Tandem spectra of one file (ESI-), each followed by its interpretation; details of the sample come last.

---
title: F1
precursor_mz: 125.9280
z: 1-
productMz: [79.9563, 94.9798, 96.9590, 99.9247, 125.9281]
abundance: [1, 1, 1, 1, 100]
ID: Likely inorganic or metal-containing ion. This scan alone may not settle the call. Estimated probability 0.78. RT = 12.7 min Collision energy 30.

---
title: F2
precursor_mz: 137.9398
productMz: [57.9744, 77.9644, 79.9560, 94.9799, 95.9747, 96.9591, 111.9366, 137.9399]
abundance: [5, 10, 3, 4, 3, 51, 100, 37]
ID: Likely inorganic or metal-containing ion. Estimated probability 0.80. RT = 12.7 min Collision energy 30.

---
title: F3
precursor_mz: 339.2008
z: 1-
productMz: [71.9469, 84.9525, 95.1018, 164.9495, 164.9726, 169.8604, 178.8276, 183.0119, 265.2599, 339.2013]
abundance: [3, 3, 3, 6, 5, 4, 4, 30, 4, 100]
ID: Composition C19H31O3S-; not identified further. This scan alone may not settle the call. RT = 12.7 min Collision energy 30.

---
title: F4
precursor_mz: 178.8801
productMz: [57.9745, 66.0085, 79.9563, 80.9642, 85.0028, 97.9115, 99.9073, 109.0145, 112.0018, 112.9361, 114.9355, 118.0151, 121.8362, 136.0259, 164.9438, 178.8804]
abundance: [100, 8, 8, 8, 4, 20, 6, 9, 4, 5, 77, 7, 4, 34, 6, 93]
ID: Likely inorganic or metal-containing ion. Estimated probability 0.80. RT = 12.7 min Collision energy 30.

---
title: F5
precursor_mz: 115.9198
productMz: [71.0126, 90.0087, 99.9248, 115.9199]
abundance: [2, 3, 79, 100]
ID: Likely inorganic or metal-containing ion. Estimated probability 0.80. RT = 12.7 min Collision energy 30.

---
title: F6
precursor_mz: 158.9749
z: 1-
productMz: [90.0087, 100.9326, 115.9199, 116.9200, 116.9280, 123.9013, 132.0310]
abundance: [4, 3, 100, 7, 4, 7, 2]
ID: Likely inorganic or metal-containing ion. Estimated probability 0.80. RT = 12.7 min Collision energy 30.

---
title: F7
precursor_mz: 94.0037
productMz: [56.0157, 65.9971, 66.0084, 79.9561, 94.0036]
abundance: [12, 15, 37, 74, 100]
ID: Likely inorganic or metal-containing ion. This scan alone may not settle the call. Estimated probability 0.75. RT = 12.7 min Collision energy 30.

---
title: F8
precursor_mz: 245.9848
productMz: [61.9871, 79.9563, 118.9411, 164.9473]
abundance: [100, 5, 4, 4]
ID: Likely inorganic or metal-containing ion. Estimated probability 0.80. RT = 12.7 min Collision energy 30.

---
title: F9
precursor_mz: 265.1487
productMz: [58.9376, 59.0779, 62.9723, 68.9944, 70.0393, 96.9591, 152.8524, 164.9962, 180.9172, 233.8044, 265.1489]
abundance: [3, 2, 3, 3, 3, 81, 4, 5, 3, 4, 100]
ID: Composition C12H25O4S-; not identified further. This scan alone may not settle the call. RT = 12.7 min Collision energy 30.

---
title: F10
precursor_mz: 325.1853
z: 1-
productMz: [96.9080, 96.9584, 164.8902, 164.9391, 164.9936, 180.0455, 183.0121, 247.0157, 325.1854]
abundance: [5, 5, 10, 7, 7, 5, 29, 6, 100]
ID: Tentative composition C18H29O3S-. This scan alone may not settle the call. RT = 12.7 min Collision energy 30.

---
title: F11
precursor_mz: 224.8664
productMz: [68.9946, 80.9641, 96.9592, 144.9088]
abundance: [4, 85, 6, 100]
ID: Likely inorganic or metal-containing ion. Estimated probability 0.80. RT = 12.7 min Collision energy 30.

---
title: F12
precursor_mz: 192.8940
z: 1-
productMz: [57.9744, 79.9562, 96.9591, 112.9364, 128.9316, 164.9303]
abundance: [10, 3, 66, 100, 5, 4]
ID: Likely inorganic or metal-containing ion. Estimated probability 0.80. RT = 12.8 min Collision energy 30.

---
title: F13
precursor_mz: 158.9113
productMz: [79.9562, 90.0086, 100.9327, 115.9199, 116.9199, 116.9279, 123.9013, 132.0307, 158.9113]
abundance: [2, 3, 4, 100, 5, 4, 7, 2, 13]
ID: Likely inorganic or metal-containing ion. Estimated probability 0.80. The spectrum may be mixed. RT = 12.8 min Collision energy 30.

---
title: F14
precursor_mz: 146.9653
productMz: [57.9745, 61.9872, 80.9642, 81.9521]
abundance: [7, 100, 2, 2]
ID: Likely inorganic or metal-containing ion. Estimated probability 0.65. RT = 12.8 min Collision energy 30.

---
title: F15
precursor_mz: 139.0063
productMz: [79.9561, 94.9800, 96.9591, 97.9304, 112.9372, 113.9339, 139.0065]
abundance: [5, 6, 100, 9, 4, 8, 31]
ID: Likely formula C3H8O4S ([M-H]-, ion C3H7O4S-). RT = 12.8 min Collision energy 30.

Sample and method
Species: Homo sapiens
Acquired on: Thermo Q Exactive Orbitrap
Sample metadata: method: negative mode, reversed phase; strain: T24 bladder cancer cell line; material: cultured cells; time: 24 h; sample source: T24 cells; chromatography: Reversed phase; Acquity UPLC HSS T3 (150 x 2.1mm,1.8um)
Project: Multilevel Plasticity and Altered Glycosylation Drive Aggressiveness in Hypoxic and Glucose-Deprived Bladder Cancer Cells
